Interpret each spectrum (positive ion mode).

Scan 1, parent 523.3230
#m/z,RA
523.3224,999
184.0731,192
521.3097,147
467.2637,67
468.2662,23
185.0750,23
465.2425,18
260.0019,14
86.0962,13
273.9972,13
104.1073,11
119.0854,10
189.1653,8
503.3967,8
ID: Low-mass fragments fit 119.0854 C9H11+, 104.1073 C5H14NO+, 86.0962 C5H12N+. Eluted at 499 s.

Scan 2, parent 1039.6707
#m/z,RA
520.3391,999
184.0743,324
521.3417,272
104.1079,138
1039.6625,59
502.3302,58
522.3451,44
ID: Tentative composition C52H101N2O14P2+. This scan alone may not settle the call. Some main peaks are unassigned, so the spectrum may be mixed. Eluted at 382 s.

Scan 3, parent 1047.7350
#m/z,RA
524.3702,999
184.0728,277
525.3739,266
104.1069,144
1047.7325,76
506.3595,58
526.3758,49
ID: The ion is C52H109N2O14P2+. Some main peaks are unassigned, so the spectrum may be mixed. Eluted at 436 s.

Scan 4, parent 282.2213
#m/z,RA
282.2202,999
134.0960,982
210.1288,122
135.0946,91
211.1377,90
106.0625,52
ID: Likely formula C20H27N ([M+H]+, ion C20H28N+). Class: Benzene and substituted derivatives. This scan alone may not settle the call. (p = 0.92). Eluted at 488 s.
Candidates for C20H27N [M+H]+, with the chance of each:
0.29 N-phenyl-4-(2,4,4-trimethylpentan-2-yl)aniline, CC(C)(C)CC(C)(C)c1ccc(Nc2ccccc2)cc1
0.03 DBDPA, CC(C)(C)c1ccc(Nc2ccc(C(C)(C)C)cc2)cc1
0.68 other
Annotated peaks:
134.0960 C9H12N+
282.2202 precursor

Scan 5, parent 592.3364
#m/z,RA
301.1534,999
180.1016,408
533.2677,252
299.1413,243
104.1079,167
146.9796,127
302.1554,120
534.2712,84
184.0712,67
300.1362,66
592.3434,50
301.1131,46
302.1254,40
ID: Tentatively the lipid LPC 22:5 (C30H52NO7P, [M+Na]+). (p = 0.60). Eluted at 392 s.
Annotated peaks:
180.1016 C10H14NO2+

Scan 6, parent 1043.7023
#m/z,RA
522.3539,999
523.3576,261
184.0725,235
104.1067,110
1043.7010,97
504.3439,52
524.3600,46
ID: The ion is C52H105N2O14P2+. Some main peaks are unassigned, so the spectrum may be mixed. Eluted at 405 s.

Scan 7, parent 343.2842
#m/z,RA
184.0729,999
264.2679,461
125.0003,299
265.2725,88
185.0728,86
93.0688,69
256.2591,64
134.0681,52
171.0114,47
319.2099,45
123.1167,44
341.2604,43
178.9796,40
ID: Low-mass fragments fit 93.0688 C7H9+. Formula candidates: C21H35N4+, score 0.12. Eluted at 473 s.

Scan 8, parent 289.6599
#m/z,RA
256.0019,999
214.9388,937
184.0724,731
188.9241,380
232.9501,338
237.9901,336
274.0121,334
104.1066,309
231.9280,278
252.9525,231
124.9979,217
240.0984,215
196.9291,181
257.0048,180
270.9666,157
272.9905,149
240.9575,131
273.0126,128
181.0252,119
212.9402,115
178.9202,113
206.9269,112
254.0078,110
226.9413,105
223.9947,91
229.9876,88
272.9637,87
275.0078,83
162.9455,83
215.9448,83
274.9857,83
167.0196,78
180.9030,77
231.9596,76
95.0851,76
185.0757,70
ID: Unknown. Eluted at 404 s.

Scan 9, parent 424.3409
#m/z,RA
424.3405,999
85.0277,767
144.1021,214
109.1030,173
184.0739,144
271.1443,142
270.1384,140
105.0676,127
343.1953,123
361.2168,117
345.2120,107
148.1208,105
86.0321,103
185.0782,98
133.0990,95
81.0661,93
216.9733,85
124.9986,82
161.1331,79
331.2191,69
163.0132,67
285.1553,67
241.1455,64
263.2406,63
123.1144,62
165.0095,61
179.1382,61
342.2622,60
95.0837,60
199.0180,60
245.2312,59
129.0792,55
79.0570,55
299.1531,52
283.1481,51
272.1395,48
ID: The ion is C25H46NO4+. Eluted at 392 s.

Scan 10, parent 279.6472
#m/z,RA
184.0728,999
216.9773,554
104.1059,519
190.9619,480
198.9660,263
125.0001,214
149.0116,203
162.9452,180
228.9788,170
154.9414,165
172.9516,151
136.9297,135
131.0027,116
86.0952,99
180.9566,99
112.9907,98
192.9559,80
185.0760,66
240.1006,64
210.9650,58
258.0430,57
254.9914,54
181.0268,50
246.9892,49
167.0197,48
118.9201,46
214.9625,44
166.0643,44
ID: Unassigned. Eluted at 380 s.

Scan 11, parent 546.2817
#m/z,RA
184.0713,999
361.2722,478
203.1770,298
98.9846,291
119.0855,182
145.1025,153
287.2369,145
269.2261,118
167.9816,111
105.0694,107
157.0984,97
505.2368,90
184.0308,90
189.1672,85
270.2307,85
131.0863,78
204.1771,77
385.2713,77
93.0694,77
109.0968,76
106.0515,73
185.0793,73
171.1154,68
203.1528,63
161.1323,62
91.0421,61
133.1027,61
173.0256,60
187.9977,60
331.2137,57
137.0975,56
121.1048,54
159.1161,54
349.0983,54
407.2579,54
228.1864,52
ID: Tentative composition C26H45NO9P+. Class: Glycerophospholipids. (p = 0.79). Eluted at 371 s.
Annotated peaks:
93.0694 C7H9+
98.9846 H4O4P+
105.0694 C8H9+
119.0855 C9H11+
159.1161 C12H15+
161.1323 C12H17+
171.1154 C13H15+
184.0713 C9H12O4+•
185.0793 C9H13O4+
269.2261 C20H29+
287.2369 C20H31O+
361.2722 C23H37O3+

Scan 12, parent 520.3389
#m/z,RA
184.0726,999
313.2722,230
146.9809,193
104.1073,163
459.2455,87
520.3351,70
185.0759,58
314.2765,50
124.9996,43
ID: Tentatively the lipid LPC 18:2 (C26H50NO7P, [M+H]+). (p = 0.54). Eluted at 388 s.
Annotated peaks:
104.1073 C5H14NO+
124.9996 C2H6O4P+
184.0726 C5H15NO4P+
313.2722 C19H37O3+
520.3351 precursor

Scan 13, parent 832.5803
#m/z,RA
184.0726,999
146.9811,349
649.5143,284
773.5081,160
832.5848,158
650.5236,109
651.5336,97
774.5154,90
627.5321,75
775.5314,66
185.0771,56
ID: Tentative composition C46H84NNaO8P+. Class: Glycerophospholipids. (p = 0.61). Eluted at 464 s.
Annotated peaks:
146.9811 C2H5NaO4P+
773.5081 C43H75NaO8P+
832.5848 precursor

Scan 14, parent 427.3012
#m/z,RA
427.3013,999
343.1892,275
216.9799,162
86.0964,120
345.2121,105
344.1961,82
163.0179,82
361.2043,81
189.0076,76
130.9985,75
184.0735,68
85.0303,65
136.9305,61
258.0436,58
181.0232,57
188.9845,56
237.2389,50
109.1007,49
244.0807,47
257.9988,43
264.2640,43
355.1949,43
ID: Low-mass fragments fit 109.1007 C8H13+, 86.0964 C5H12N+. Eluted at 447 s.

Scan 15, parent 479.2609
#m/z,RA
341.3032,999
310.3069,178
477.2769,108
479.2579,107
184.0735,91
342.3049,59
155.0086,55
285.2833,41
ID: The ion is C24H40NaO8+. This ion alone may not settle the call. Some main peaks are unassigned, so the spectrum may be mixed. Eluted at 421 s.

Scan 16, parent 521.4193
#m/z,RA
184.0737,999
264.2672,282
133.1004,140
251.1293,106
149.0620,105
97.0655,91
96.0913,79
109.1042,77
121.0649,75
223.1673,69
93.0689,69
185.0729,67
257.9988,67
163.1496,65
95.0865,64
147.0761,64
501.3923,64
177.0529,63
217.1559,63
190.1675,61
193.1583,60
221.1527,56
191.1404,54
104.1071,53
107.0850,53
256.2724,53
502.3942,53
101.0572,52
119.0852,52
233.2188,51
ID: Low-mass fragments fit 133.1004 C10H13+, 121.0649 C8H9O+, 119.0852 C9H11+, 107.0850 C8H11+, 104.1071 C5H14NO+, 93.0689 C7H9+. Eluted at 497 s.

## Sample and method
Organism or sample type: Homo sapiens
MS platform: maXis
Material: plasma
Project: S aureus infection biomarkers
Repository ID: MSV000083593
